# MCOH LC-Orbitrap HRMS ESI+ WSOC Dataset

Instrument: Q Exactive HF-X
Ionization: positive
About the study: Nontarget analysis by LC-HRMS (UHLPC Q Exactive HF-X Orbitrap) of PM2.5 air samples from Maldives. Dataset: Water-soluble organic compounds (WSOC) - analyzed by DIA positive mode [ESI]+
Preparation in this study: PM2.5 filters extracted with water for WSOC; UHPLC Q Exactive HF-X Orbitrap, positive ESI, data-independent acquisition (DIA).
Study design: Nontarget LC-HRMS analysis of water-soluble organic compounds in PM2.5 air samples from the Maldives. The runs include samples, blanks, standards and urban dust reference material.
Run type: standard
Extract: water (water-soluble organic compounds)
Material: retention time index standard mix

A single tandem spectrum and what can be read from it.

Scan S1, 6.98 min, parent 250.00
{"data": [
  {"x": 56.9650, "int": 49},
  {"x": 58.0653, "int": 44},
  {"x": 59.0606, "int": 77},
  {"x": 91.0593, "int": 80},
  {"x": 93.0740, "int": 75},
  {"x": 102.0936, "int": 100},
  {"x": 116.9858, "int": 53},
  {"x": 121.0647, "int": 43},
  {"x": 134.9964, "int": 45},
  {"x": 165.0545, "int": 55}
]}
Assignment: Reads as inorganic or metal-containing ion. A better scan would help confirm this.
